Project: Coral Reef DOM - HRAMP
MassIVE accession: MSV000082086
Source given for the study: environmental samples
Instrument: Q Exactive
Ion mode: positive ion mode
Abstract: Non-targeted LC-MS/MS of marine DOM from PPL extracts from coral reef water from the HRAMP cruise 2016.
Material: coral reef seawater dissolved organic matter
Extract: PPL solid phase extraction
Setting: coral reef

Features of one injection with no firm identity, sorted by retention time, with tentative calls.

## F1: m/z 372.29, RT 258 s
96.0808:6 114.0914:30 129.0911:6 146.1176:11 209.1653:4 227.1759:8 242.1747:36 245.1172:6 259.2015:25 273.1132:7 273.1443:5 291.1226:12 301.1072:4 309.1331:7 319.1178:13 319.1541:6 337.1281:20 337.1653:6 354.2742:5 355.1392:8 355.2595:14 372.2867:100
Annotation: Low-mass fragments fit 146.1176 C7H16NO2+, 129.0911 C7H13O2+, 114.0914 C6H12NO+, 96.0808 C6H10N+.

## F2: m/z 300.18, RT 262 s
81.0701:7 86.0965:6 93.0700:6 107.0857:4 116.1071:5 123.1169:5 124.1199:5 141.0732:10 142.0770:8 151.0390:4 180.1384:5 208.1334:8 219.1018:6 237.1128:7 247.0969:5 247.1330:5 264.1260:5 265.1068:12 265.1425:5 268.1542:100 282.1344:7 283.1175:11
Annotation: Low-mass fragments fit 123.1169 C9H15+, 93.0700 C7H9+, 86.0965 C5H12N+, 81.0701 C6H9+.

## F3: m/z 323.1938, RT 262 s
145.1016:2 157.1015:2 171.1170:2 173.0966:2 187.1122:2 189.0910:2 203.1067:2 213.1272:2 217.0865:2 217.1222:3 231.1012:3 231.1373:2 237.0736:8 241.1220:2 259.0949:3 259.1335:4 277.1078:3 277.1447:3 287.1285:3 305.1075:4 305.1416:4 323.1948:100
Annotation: Unknown.

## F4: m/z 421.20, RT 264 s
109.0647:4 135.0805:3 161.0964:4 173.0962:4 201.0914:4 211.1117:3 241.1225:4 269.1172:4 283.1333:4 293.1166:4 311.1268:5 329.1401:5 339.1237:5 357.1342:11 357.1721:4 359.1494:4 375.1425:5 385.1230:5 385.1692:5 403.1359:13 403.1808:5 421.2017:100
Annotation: Low-mass fragments fit 135.0805 C9H11O+.

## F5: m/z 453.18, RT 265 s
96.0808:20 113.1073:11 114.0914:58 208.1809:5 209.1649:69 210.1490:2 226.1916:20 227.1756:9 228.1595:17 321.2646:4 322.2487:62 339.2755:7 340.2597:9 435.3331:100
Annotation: Low-mass fragments fit 114.0914 C6H12NO+, 113.1073 C6H13N2+, 96.0808 C6H10N+.

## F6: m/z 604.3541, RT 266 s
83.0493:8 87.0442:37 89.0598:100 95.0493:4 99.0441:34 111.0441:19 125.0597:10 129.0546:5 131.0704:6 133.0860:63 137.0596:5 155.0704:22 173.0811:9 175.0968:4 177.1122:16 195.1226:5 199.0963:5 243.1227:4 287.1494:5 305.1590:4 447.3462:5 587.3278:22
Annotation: Low-mass fragments fit 155.0704 C8H11O3+, 133.0860 C6H13O3+, 131.0704 C6H11O3+, 129.0546 C6H9O3+, 125.0597 C7H9O2+, 111.0441 C6H7O2+, 99.0441 C5H7O2+, 89.0598 C4H9O2+, 87.0442 C4H7O2+, 83.0493 C5H7O+. Commonly read as 133.0860 (polyethylene glycol unit), 89.0598 (polyethylene glycol unit), though other structures fit.

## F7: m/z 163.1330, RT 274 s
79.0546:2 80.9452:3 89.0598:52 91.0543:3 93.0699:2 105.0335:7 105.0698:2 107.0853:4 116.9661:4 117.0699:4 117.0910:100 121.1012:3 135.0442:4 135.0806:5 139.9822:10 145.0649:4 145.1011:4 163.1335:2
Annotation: Low-mass fragments fit 117.0910 C6H13O2+, 89.0598 C4H9O2+. Commonly read as 89.0598 (polyethylene glycol unit), though other structures fit.

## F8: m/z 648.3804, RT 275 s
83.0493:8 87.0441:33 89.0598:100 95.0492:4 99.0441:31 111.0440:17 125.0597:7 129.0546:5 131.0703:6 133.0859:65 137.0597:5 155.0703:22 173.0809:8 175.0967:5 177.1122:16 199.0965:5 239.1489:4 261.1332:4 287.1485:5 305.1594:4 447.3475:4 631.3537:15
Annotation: Low-mass fragments fit 155.0703 C8H11O3+, 133.0859 C6H13O3+, 131.0703 C6H11O3+, 125.0597 C7H9O2+, 111.0440 C6H7O2+, 99.0441 C5H7O2+, 89.0598 C4H9O2+, 87.0441 C4H7O2+, 83.0493 C5H7O+. Commonly read as 133.0859 (polyethylene glycol unit), 89.0598 (polyethylene glycol unit), though other structures fit.

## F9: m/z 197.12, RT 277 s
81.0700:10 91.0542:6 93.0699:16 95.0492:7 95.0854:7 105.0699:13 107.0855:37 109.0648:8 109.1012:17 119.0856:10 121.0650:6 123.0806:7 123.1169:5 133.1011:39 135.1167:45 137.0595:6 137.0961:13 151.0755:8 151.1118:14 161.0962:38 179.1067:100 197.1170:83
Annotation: Not annotated.

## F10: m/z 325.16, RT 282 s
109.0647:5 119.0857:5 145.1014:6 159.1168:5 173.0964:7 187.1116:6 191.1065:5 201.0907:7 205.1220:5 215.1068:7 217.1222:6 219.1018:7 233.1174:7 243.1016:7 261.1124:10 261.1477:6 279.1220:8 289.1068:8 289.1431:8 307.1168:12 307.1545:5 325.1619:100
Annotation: Likely calcium adduct ion: CaC12H31NO4S+. (p = 0.61)

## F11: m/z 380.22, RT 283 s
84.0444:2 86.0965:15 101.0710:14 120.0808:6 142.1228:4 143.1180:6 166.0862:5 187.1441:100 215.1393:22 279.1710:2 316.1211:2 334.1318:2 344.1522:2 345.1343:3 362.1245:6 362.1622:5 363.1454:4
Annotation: Low-mass fragments fit 143.1180 C7H15N2O+, 120.0808 C8H10N+, 101.0710 C4H9N2O+, 86.0965 C5H12N+.

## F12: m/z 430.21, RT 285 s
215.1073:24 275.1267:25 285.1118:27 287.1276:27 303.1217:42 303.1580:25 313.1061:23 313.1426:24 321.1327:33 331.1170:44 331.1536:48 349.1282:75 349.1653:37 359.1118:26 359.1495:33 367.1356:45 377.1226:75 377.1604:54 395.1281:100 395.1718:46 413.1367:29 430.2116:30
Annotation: Unknown.

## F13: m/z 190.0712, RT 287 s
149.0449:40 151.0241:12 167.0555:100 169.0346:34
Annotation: Likely siloxane background ion. (p = 0.95)

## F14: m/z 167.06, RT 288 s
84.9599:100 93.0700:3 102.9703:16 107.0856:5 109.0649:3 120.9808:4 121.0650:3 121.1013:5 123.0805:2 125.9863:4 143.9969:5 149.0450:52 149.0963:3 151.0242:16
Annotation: Unassigned.

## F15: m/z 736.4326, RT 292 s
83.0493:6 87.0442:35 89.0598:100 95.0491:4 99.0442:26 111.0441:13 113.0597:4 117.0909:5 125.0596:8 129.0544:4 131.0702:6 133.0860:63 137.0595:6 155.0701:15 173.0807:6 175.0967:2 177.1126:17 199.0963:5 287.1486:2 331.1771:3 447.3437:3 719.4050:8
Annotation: Low-mass fragments fit 133.0860 C6H13O3+, 131.0702 C6H11O3+, 111.0441 C6H7O2+, 99.0442 C5H7O2+, 89.0598 C4H9O2+, 87.0442 C4H7O2+, 83.0493 C5H7O+. Commonly read as 133.0860 (polyethylene glycol unit), 89.0598 (polyethylene glycol unit), though other structures fit.

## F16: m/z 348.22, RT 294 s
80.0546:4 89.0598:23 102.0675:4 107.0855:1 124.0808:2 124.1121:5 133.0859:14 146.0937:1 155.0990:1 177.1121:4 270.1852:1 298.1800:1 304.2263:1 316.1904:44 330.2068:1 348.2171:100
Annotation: Low-mass fragments fit 124.1121 C8H14N+, 89.0598 C4H9O2+. Commonly read as 89.0598 (polyethylene glycol unit), though other structures fit.

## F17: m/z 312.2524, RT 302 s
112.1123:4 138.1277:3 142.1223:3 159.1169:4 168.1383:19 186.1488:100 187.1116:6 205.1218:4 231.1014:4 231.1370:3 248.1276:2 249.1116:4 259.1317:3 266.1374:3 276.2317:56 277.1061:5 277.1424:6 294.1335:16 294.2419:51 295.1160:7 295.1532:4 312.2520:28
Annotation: Low-mass fragments fit 168.1383 C10H18NO+.

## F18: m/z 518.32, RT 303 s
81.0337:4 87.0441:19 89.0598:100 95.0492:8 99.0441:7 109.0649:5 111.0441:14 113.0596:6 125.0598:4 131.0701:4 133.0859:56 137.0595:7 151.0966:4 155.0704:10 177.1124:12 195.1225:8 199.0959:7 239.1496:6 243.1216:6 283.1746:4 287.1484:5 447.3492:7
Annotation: Low-mass fragments fit 155.0704 C8H11O3+, 133.0859 C6H13O3+, 111.0441 C6H7O2+, 109.0649 C7H9O+, 99.0441 C5H7O2+, 95.0492 C6H7O+, 89.0598 C4H9O2+, 87.0441 C4H7O2+. Commonly read as 133.0859 (polyethylene glycol unit), 89.0598 (polyethylene glycol unit), though other structures fit.

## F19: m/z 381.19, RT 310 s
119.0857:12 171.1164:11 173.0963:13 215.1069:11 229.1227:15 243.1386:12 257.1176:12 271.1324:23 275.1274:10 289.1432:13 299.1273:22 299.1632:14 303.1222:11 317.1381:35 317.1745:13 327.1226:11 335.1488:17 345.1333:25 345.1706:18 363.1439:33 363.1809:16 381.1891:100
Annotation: Low-mass fragments fit 171.1164 C13H15+, 119.0857 C9H11+.

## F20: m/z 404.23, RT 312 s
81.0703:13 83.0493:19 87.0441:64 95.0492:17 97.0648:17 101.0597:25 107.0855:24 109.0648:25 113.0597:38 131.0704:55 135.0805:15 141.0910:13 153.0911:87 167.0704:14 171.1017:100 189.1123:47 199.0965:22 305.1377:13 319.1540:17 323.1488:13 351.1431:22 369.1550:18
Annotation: Low-mass fragments fit 171.1017 C9H15O3+, 141.0910 C8H13O2+, 135.0805 C9H11O+, 131.0704 C6H11O3+, 109.0648 C7H9O+, 107.0855 C8H11+, 101.0597 C5H9O2+, 97.0648 C6H9O+, 95.0492 C6H7O+, 87.0441 C4H7O2+, 83.0493 C5H7O+, 81.0703 C6H9+.

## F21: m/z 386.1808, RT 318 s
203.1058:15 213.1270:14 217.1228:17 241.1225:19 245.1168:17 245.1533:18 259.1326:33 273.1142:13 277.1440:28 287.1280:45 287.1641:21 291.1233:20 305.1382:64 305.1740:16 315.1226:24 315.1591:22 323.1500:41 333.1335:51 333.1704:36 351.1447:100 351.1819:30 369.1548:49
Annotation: Unknown.

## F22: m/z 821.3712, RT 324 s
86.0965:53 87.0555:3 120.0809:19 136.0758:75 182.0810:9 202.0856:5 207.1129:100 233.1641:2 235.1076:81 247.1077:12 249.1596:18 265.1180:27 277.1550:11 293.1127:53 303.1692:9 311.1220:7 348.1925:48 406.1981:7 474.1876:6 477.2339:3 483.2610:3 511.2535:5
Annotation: Low-mass fragments fit 136.0758 C8H10NO+, 120.0809 C8H10N+, 86.0965 C5H12N+. Commonly read as 136.0758 (tyrosine immonium), 120.0809 (phenylalanine immonium), 86.0965 (leucine or isoleucine immonium), though other structures fit.
